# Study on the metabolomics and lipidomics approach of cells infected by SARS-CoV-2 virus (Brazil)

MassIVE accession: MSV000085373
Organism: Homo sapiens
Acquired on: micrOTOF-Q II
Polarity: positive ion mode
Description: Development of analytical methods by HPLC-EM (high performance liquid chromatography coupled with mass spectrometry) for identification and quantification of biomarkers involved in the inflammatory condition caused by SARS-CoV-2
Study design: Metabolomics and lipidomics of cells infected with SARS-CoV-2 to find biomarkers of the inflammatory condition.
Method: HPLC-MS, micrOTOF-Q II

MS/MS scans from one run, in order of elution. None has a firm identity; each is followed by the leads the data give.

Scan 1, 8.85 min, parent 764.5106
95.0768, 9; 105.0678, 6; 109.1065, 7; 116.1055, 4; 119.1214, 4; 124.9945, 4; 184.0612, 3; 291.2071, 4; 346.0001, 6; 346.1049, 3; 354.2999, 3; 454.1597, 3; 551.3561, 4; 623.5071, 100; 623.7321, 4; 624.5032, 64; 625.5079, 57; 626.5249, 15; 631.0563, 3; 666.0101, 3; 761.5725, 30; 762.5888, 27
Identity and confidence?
Ion formula probably C41H76NNaO8P+.

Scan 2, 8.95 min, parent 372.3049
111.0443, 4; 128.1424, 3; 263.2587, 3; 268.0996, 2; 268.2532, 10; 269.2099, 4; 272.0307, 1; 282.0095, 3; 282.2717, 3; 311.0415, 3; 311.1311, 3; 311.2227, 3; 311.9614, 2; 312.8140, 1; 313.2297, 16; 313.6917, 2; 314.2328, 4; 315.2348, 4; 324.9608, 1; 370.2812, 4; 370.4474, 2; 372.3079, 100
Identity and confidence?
By mass alone: 128.1424 C8H18N+, 111.0443 C6H7O2+. No confident formula. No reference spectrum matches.

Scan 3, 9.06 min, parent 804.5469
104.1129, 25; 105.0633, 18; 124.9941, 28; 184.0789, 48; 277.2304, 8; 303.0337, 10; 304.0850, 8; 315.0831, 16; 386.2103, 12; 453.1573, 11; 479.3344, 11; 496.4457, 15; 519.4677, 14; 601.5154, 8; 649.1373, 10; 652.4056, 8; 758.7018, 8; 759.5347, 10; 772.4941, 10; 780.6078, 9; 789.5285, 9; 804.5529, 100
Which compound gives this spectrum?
Ion formula probably C46H79NO8P+.

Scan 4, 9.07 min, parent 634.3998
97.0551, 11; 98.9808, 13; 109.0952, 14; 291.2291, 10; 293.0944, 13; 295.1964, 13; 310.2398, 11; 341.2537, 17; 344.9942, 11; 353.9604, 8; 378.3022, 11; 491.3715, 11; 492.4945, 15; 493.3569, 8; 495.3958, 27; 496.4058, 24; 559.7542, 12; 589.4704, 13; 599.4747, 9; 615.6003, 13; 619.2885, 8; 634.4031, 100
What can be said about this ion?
No confident formula. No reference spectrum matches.

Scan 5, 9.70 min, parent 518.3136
104.1063, 38 (C5H14NO+); 184.0602, 1; 264.2779, 1; 313.2815, 2; 334.0767, 1; 351.9324, 4; 458.9823, 1; 459.2462, 100 (C21H41NaO7P+ loss of C3H9N); 459.5571, 1; 459.7087, 1; 460.2483, 23; 461.2328, 2; 502.3155, 1; 504.3456, 1; 516.3162, 2; 518.3182, 70 (C24H50NNaO7P+ precursor)
What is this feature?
Likely the lipid LPC 16:0 (C24H50NO7P, [M+Na]+). Estimated probability 0.76.

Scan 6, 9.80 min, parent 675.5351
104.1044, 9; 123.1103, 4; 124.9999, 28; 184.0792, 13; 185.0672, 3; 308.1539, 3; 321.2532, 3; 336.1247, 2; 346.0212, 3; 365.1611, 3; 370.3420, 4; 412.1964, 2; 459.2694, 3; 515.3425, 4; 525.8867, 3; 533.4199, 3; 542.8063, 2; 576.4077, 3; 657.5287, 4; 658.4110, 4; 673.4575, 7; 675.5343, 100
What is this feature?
Composition C37H76N2O6P+; not identified further. This scan alone may not settle the call.

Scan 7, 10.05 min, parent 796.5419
98.9814, 4; 124.9913, 6; 184.0725, 15 (C5H15NO4P+); 257.2375, 4; 295.2250, 9 (C18H31O3+); 303.2496, 5 (C17H35O4+); 346.0070, 4; 372.0767, 5; 389.3318, 4; 494.3858, 6 (C30H55O3P+•); 576.5107, 3; 614.4706, 4; 630.5782, 4 (C41H76NO3+); 655.5579, 10; 657.6014, 4 (C43H79NO3+•); 737.4532, 13; 737.7297, 5; 738.4336, 6; 758.5331, 4 (C41H77NO9P+ loss of C3H2); 778.4895, 6; 793.2562, 3; 796.5528, 100 (C44H79NO9P+ precursor)
Annotation?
Ion formula probably C44H79NO9P+. Estimated probability 0.59.

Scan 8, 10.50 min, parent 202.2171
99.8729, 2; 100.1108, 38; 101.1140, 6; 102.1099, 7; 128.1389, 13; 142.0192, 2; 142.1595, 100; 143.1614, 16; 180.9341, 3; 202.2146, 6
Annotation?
By mass alone: 142.1595 C9H20N+, 100.1108 C6H14N+. No confident formula. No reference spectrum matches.
